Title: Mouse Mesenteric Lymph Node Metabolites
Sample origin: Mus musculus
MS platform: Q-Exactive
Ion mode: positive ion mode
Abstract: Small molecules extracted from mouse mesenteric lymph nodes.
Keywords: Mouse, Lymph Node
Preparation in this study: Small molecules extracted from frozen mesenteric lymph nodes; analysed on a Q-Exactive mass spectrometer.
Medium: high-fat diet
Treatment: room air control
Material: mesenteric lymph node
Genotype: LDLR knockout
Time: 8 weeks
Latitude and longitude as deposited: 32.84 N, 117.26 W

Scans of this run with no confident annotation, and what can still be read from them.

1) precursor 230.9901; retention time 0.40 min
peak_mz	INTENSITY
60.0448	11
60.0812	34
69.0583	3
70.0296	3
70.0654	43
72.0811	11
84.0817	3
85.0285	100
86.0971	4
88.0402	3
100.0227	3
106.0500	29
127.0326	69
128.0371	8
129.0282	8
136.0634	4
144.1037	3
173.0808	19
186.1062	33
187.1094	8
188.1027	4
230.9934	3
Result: Unknown.

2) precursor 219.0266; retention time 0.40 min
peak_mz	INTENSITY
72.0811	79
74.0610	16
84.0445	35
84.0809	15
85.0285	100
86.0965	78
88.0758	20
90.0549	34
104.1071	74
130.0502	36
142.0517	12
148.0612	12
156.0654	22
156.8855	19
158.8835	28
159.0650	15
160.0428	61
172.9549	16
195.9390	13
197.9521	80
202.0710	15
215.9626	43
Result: Small ions: 130.0502 C5H8NO3+, 85.0285 C4H5O2+, 84.0445 C4H6NO+. Commonly read as 84.0445 (glutamate or glutamine fragment), though other structures fit.

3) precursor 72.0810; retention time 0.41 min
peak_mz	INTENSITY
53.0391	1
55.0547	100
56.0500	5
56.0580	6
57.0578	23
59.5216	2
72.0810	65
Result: Ion formula C4H10N+; adduct and structure open. Confidence 1.00.

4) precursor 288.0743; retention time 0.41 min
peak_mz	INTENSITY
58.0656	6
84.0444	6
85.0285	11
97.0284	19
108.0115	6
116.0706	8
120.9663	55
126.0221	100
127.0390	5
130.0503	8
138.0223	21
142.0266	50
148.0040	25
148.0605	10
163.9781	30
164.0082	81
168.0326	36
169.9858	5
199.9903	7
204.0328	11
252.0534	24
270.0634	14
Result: Ion C8H18NO8S+, likely [M+H]+ of C8H17NO8S; structure open. This scan alone may not settle the call. Confidence 0.90.
Ranked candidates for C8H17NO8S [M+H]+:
  O=C(CNCCS(=O)(=O)O)C(O)C(O)C(O)CO: 0.19
  O=CC(NCCS(=O)(=O)O)C(O)C(O)C(O)CO (in silico): 0.10
  not listed: 0.71

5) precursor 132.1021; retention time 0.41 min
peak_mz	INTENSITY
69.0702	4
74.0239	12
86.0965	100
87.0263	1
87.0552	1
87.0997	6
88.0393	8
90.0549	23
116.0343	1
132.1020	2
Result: Fragment formulas: 90.0549 C3H8NO2+, 86.0965 C5H12N+. Tentatively Leucine, CC(C)CC(N)C(=O)O or a related isomer (C6H13NO2, [M+H]+). Likely class: Carboxylic acids and derivatives. Confidence 0.64.
Ranked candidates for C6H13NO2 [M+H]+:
  Leucine, CC(C)CC(N)C(=O)O: 0.64
  Isoleucine, CCC(C)C(N)C(=O)O: 0.05
  not listed: 0.31

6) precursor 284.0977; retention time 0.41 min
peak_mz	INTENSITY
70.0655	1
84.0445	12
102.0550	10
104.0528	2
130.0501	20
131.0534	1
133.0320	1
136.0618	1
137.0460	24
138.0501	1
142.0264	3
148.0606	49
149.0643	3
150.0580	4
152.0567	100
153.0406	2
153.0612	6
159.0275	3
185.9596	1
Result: Peaks explained: 152.0567 C5H6N5O+, 148.0606 C5H10NO4+, 137.0460 C5H5N4O+. Tentatively Guanosine, Nc1nc2c(ncn2C2OC(CO)C(O)C2O)c(=O)[nH]1 (C10H13N5O5, [M+H]+). Confidence 0.70.
Ranked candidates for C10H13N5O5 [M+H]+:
  Guanosine, Nc1nc2c(ncn2C2OC(CO)C(O)C2O)c(=O)[nH]1: 0.70
  not listed: 0.30

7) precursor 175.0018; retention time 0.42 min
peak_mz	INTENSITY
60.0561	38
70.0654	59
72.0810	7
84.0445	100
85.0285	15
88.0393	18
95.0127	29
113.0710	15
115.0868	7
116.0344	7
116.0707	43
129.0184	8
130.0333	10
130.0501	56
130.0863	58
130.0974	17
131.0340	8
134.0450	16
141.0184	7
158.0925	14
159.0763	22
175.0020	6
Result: Small ions: 95.0127 C5H3O2+.

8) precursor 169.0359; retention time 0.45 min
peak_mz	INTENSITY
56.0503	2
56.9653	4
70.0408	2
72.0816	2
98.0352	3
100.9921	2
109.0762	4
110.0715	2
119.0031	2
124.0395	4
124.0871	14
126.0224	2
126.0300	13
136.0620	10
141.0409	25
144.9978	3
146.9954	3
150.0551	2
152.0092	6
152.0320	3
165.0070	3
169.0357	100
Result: Assigned ions: 141.0409 C4H5N4O2+, 126.0300 C4H4N3O2+, 98.0352 C3H4N3O+. Likely Uric acid, O=c1[nH]c(=O)c2[nH]c(O)nc2[nH]1 (C5H4N4O3, [M+H]+). Confidence 0.81.
Ranked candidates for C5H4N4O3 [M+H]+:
  Uric acid, O=c1[nH]c(=O)c2[nH]c(O)nc2[nH]1: 0.81
  not listed: 0.19

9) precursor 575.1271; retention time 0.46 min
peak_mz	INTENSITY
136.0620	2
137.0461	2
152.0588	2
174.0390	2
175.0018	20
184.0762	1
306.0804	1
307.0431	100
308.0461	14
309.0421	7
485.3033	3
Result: Not annotated.

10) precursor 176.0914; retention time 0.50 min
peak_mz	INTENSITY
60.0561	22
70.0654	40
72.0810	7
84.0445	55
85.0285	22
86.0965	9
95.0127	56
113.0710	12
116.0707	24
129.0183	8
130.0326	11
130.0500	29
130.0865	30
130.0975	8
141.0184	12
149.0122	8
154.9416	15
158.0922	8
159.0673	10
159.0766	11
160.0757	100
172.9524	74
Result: Fragment formulas: 130.0865 C6H12NO2+, 130.0500 C5H8NO3+, 116.0707 C5H10NO2+, 95.0127 C5H3O2+, 84.0445 C4H6NO+, 70.0654 C4H8N+. Ion C7H14NO4+, likely [M+H]+ of C7H13NO4; structure open. Confidence 0.92.
Ranked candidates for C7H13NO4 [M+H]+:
  Poly(gamma-ethyl L-glutamate), CCOC(=O)CCC(N)C(=O)O: 0.29
  not listed: 0.71

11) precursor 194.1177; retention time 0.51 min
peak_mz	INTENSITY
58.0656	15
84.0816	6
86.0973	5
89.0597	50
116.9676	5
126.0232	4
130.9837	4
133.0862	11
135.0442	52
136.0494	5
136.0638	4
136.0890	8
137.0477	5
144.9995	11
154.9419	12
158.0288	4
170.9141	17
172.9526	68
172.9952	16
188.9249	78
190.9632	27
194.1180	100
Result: Ion formula C11H16NO2+; adduct and structure open. This scan alone may not settle the call.

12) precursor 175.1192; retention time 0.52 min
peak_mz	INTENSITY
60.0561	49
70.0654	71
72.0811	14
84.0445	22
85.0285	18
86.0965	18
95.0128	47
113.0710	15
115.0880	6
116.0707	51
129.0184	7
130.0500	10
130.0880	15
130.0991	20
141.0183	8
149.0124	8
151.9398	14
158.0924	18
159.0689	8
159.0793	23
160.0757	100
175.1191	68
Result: Ion formula C6H15N4O2+; adduct and structure open. Likely class: Carboxylic acids and derivatives. This scan alone may not settle the call. Confidence 0.95.

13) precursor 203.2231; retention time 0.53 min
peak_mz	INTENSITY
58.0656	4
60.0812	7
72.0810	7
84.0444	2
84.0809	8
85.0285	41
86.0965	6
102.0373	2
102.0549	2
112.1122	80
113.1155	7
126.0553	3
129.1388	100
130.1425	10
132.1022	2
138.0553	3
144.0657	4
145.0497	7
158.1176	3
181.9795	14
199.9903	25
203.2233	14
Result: Fragments: 129.1388 C7H17N2+, 84.0809 C5H10N+, 60.0812 C3H10N+. Likely Spermine, NCCCNCCCCNCCCN (C10H26N4, [M+H]+). Much of the strong signal is not assigned to this ion.

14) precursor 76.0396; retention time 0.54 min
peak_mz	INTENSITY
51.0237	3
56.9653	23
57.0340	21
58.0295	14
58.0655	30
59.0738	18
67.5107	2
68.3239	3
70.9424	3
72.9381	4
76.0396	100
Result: Ion formula C2H6NO2+; adduct and structure open.

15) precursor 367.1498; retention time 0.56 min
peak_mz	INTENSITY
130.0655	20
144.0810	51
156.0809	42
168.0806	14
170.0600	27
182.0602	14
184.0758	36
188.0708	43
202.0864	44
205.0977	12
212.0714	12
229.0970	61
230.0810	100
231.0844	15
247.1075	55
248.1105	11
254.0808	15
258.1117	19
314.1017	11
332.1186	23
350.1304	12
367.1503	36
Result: Neutral losses: C6H10O5 to 205.0977. Small ions: 156.0809 C11H10N+, 144.0810 C10H10N+, 130.0655 C9H8N+. Commonly read as 130.0655 (indole methylene), though other structures fit.

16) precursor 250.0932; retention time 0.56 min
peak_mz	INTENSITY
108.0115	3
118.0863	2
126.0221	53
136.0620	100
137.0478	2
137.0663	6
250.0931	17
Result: Ion formula C10H12N5O3+; adduct and structure open. This scan alone may not settle the call. Confidence 0.93.
Ranked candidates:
  Adenosine, Nc1ncnc2c1ncn2C1OC(CO)C(O)C1O as [M+H-H2O]+: 0.30
  Nc1ncnc2c1ncn2C1OC(CO)=CC1O as [M+H]+: 0.06
  5-(6-aminopurin-9-yl)-3-hydroxyoxolane-2-carbaldehyde, Nc1ncnc2c1ncn2C1CC(O)C(C=O)O1 as [M+H]+: 0.04
  not listed: 0.60

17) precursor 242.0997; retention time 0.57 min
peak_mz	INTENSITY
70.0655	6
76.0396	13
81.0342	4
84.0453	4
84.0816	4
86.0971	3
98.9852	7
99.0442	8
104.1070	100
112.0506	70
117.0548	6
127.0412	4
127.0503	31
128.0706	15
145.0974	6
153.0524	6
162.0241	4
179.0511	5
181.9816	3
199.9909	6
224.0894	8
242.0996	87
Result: Fragments: 224.0894 C9H15NNaO4+, 153.0524 C6H10NaO3+, 128.0706 C6H10NO2+, 104.1070 C5H14NO+, 99.0442 C5H7O2+, 76.0396 C2H6NO2+. Likely pantothenic acid, CC(C)(CO)C(O)C(=O)NCCC(=O)O (C9H17NO5, [M+Na]+). Confidence 0.84.
Ranked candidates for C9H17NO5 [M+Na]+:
  pantothenic acid, CC(C)(CO)C(O)C(=O)NCCC(=O)O: 0.84
  not listed: 0.16

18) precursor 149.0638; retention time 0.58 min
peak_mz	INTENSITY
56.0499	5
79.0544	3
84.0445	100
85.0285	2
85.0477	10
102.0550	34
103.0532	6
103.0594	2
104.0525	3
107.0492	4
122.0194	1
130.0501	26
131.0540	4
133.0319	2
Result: Likely glutamic acid, NC(CCC(=O)O)C(=O)O (C5H9NO4, [M+H]+). Likely class: Carboxylic acids and derivatives. The selected precursor is its M+1 isotope peak. Confidence 0.87.

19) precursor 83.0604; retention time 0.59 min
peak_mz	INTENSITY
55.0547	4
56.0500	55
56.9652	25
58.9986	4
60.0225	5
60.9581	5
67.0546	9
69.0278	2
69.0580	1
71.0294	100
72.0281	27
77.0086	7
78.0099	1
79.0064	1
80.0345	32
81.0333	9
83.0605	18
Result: Ion formula C4H7N2+; adduct and structure open. Possibly formed in the source. Much of the strong signal is not assigned to this ion.

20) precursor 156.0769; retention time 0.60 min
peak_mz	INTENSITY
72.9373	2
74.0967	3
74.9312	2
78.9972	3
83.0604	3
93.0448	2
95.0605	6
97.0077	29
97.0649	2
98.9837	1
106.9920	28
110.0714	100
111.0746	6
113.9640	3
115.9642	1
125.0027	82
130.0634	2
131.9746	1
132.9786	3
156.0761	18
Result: histidine, NC(Cc1c[nH]cn1)C(=O)O; C6H9N3O2, [M+H]+. No standard was run. Much of the strong signal is not assigned to this ion.

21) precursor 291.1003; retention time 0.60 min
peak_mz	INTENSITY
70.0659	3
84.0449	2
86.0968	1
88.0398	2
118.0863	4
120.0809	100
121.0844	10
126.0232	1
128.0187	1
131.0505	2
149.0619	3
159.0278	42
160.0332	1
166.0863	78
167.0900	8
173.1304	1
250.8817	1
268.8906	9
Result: Ranked ion formulas (unconfirmed): C11H19N2O5S+ (75% of fragment height). Small ions: 120.0809 C8H10N+. Commonly read as 120.0809 (phenylalanine immonium), though other structures fit.

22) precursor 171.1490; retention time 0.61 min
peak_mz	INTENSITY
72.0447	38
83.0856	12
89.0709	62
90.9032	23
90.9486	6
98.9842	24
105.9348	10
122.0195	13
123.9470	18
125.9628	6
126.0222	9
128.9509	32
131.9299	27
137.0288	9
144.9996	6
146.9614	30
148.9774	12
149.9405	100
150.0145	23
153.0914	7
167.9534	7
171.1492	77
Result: Tentative composition C9H19N2O+. Much of the strong signal is not assigned to this ion.
